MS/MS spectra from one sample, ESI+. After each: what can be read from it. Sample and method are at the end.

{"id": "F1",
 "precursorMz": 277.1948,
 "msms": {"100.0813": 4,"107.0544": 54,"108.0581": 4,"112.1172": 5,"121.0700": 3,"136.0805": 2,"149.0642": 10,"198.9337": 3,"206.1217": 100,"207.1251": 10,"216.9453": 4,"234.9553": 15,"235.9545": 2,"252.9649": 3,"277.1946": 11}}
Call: Ion formula probably C16H25N2O2+. Possibly formed in the source. Some main peaks are unassigned, so the spectrum may be mixed. Elutes at 2.5 min.

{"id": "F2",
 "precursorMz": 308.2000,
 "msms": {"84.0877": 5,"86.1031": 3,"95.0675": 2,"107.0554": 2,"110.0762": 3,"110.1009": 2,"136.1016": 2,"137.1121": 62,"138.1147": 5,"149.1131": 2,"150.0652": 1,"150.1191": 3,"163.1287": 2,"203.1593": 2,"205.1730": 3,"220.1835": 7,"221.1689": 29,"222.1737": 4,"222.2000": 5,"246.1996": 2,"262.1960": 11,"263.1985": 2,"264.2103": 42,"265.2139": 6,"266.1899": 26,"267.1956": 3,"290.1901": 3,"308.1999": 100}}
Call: Ion formula probably C16H26N3O3+. A better scan would help confirm this. Elutes at 2.5 min.

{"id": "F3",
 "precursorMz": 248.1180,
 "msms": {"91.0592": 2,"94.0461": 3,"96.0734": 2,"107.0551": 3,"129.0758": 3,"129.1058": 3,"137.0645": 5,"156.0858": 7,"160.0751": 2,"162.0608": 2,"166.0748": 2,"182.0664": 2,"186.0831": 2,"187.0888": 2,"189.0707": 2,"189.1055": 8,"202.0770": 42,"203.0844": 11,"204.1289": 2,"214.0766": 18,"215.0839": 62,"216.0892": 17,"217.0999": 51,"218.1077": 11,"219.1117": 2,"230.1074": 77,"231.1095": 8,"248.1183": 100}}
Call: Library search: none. No confident formula. Losses from the precursor: H2O to 230.1074, CH2O to 218.1077, C2H6O to 202.0770. Elutes at 2.6 min.

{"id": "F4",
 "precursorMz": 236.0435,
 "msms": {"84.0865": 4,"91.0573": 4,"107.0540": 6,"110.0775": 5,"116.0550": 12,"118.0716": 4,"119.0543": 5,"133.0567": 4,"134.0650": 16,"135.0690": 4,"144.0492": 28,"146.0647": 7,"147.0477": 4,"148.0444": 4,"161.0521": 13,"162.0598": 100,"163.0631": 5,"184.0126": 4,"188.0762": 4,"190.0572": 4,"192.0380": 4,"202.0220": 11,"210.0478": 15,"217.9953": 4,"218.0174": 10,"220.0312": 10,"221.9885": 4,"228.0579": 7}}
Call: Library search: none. Candidate ion formulas, none certain: C8H14NO3S2+ (62% of fragment height). Elutes at 2.6 min.

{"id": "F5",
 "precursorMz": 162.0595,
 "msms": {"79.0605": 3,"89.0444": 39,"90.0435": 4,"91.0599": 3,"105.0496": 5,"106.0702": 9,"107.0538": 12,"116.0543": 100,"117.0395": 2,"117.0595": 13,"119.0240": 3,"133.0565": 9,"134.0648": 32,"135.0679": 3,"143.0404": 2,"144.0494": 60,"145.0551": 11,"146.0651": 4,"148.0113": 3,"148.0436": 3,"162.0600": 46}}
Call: C6H12NO2S+; most likely C6H11NO2S as [M+H]+. No structure assigned. A better scan would help confirm this. Estimated probability 0.79. Elutes at 2.7 min.
Annotated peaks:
  m/z 106.0702 C4H12NS+ (C2O2 lost)
  m/z 107.0538 C4H11OS+ (C2HNO lost)
  m/z 116.0543 C5H10NS+ (CH2O2 lost)
  m/z 134.0648 C5H12NOS+ (CO lost)
  m/z 144.0494 C6H10NOS+ (H2O lost)
  m/z 162.0600 C6H12NO2S+ precursor

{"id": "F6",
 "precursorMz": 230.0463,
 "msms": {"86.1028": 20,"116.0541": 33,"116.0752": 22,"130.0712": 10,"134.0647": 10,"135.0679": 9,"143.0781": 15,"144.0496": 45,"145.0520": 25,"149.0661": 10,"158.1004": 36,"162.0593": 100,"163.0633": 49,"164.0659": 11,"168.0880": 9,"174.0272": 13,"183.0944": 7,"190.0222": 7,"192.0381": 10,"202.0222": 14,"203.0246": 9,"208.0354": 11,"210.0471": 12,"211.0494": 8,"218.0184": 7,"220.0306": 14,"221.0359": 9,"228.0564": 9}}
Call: C7H13NNaO4S+; most likely C7H13NO4S as [M+Na]+. No structure assigned. Likely class: Carboxylic acids and derivatives. Another ion of the same compound would help confirm this. Estimated probability 0.77. Elutes at 2.7 min.
Annotated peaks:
  m/z 116.0541 C5H10NS+
  m/z 134.0647 C5H12NOS+ (C2HNaO3 lost)
  m/z 144.0496 C6H10NOS+ (CH3NaO3 lost)
  m/z 145.0520 C6H9O4+ (CH4NNaS lost)
  m/z 162.0593 C6H12NO2S+ (CHNaO2 lost)

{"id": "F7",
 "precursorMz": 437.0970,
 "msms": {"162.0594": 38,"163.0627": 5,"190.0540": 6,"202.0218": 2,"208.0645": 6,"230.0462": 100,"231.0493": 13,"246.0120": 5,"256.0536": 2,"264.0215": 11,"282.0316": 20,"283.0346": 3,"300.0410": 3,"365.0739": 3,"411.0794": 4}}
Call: Ion formula probably C20H18N2NaO8+. Estimated probability 0.87. Elutes at 2.7 min.
Annotated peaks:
  m/z 230.0462 C12H8NO4+
  m/z 411.0794 C18H16N2NaO8+ (C2H2 lost)

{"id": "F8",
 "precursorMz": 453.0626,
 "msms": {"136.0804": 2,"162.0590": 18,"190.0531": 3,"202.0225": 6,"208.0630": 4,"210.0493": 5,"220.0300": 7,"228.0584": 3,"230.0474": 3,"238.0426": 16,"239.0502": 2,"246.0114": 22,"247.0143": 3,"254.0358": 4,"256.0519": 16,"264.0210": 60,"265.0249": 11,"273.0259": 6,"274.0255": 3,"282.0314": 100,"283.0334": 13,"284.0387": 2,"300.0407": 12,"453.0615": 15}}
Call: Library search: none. Candidate ion formulas, none certain: C18H17N2O10S+ (100% of fragment height). Elutes at 2.7 min.

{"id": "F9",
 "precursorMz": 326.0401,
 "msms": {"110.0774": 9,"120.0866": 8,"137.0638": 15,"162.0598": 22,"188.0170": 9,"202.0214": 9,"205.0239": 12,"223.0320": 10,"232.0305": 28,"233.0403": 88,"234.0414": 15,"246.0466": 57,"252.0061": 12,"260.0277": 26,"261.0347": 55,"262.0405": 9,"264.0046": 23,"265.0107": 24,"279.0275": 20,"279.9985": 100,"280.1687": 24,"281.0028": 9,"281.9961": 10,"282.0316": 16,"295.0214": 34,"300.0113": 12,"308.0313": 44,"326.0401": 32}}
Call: [M+H]+ of C11H11N5O3S2, probably Urothion, CSc1c(C(O)CO)sc2nc3nc(N)[nH]c(=O)c3nc12. Estimated probability 0.79. Elutes at 2.8 min.
Annotated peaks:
  m/z 202.0214 C5H8N5S2+
  m/z 232.0305 C9H6N5OS+ (C2H6O2S lost)
  m/z 246.0466 C10H8N5OS+ (CH4O2S lost)
  m/z 279.9985 C9H6N5O2S2+ (C2H6O lost)
  m/z 308.0313 C11H10N5O2S2+ (H2O lost)
  m/z 326.0401 C11H12N5O3S2+ precursor
Ranked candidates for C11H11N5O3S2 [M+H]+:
  Urothion, CSc1c(C(O)CO)sc2nc3nc(N)[nH]c(=O)c3nc12: 79%
  none of these: 21%

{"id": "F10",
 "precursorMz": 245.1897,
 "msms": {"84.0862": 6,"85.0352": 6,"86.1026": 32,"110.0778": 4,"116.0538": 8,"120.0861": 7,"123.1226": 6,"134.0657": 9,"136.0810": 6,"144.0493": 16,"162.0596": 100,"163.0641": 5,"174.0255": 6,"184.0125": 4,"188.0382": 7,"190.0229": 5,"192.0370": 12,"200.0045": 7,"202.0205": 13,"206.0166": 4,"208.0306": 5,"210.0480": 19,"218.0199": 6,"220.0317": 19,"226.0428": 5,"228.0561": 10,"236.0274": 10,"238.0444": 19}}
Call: Ion formula probably C12H25N2O3+. A better scan would help confirm this. Some main peaks are unassigned, so the spectrum may be mixed. Elutes at 2.8 min.

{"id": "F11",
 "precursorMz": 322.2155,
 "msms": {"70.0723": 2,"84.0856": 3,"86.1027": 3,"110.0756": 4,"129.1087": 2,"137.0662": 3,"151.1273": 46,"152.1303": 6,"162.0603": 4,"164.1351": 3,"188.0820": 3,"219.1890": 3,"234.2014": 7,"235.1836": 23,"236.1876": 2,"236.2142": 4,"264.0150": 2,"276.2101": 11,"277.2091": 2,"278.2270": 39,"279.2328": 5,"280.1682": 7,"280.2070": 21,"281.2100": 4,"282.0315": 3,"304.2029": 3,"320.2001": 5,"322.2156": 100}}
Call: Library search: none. No confident formula. Losses from the precursor: C2H2O to 280.2070, C3H6 to 280.1682, CO2 to 278.2270, CH2O2 to 276.2101. Elutes at 2.8 min.

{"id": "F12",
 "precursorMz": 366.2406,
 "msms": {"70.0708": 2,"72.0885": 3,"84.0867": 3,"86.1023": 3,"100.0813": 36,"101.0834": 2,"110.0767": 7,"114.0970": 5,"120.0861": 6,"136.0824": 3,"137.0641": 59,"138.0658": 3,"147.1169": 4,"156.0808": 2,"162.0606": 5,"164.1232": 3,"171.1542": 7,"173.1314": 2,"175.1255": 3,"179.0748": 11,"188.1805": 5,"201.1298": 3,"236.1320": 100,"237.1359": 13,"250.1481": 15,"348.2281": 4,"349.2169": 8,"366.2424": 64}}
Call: C19H32N3O4+; most likely C19H31N3O4 as [M+H]+. No structure assigned. Estimated probability 0.76. Elutes at 2.8 min.
Annotated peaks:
  m/z 349.2169 C19H29N2O4+ (NH3 lost)
  m/z 366.2424 C19H32N3O4+ precursor

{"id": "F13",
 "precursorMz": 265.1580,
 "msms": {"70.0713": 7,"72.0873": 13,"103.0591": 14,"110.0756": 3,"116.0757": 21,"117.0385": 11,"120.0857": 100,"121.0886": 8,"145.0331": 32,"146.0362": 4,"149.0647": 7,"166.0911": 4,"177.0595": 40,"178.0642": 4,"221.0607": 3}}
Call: C14H21N2O3+; most likely C14H20N2O3 as [M+H]+. No structure assigned. Some main peaks are unassigned, so the spectrum may be mixed. Elutes at 2.8 min.

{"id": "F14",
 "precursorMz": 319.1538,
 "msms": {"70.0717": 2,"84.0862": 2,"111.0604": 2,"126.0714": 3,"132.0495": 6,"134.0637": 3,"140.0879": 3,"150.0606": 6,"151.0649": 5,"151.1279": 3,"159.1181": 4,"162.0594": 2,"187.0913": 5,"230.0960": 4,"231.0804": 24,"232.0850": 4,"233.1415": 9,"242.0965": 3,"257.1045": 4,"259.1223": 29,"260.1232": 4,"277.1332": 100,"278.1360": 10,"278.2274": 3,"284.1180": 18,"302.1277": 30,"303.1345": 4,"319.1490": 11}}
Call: Ion formula probably C14H19N6O3+. Estimated probability 0.77. Elutes at 2.9 min.
Annotated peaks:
  m/z 230.0960 C12H12N3O2+ (C2H7N3O lost)
  m/z 233.1415 C12H17N4O+ (C2H2N2O2 lost)
  m/z 259.1223 C13H15N4O2+ (CH4N2O lost)
  m/z 277.1332 C13H17N4O3+ (CH2N2 lost)
  m/z 284.1180 C14H14N5O2+ (H2O + NH3 lost)
  m/z 302.1277 C14H16N5O3+ (NH3 lost)

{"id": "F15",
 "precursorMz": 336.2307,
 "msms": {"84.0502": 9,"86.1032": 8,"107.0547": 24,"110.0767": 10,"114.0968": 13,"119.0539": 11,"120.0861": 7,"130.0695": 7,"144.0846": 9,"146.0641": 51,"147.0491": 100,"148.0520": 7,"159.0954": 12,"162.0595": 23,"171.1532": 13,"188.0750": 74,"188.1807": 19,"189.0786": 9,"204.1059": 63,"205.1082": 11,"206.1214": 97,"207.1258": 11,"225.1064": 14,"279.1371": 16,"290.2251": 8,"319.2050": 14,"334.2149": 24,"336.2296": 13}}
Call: Ion formula C18H30N3O3+; adduct and structure open. A better scan would help confirm this. Some main peaks are unassigned, so the spectrum may be mixed. Elutes at 2.9 min.

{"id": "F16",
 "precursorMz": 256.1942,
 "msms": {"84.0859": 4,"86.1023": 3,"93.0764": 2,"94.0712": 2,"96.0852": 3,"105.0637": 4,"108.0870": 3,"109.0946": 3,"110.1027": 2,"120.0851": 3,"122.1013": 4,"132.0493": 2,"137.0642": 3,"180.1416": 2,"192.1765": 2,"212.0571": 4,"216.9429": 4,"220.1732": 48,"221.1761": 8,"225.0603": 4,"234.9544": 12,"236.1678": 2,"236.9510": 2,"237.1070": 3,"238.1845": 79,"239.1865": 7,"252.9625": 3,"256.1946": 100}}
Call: Ion formula C14H26NO3+; adduct and structure open. A better scan would help confirm this. Elutes at 3.0 min.

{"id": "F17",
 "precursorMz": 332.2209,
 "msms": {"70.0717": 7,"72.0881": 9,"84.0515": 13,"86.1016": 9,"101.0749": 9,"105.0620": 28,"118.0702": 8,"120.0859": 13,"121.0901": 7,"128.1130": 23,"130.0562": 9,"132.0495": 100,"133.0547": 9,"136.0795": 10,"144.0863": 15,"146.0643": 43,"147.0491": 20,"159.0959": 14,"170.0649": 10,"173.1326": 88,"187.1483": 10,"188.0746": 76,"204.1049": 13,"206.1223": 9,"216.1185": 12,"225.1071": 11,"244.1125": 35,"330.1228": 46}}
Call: C15H30N3O5+; most likely C15H29N3O5 as [M+H]+. No structure assigned. Some main peaks are unassigned, so the spectrum may be mixed. Elutes at 3.0 min.

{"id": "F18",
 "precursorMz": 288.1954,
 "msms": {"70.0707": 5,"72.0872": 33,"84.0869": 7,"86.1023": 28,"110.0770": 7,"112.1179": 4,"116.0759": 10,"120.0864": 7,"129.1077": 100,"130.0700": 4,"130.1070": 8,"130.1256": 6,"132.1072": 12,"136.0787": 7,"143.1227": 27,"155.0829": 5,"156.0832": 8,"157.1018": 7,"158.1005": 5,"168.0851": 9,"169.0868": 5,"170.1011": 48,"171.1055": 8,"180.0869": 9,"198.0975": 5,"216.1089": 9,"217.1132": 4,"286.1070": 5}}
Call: C13H26N3O4+; most likely C13H25N3O4 as [M+H]+. No structure assigned. Some main peaks are unassigned, so the spectrum may be mixed. Elutes at 3.0 min.

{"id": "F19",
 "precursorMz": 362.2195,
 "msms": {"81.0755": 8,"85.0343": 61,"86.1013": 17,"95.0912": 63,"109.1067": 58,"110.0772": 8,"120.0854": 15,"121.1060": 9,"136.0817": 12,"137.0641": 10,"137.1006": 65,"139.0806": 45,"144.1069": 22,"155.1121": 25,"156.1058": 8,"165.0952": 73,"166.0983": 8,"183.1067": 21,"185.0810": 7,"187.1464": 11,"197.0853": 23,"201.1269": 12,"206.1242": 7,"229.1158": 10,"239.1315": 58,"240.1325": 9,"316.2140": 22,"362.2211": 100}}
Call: Ion formula probably C17H32NO7+. Some main peaks are unassigned, so the spectrum may be mixed. Elutes at 3.0 min.

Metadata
Organism: Mus musculus
Mass spectrometer: impact
Study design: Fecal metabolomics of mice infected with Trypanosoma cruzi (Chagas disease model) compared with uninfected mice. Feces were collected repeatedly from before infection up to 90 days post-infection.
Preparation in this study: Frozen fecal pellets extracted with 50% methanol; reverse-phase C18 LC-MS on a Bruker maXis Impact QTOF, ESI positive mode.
Latitude and longitude as deposited: 32.84 N, 117.26 W
Treatment: uninfected control
Method: LC-MS C18 positive ESI, maXis Impact
Material: feces
Health: healthy
Time: day 21 post-infection
Infection phase: post
Extract: 50% methanol
Keywords: Chagas, fecal, Trypanosoma cruzi
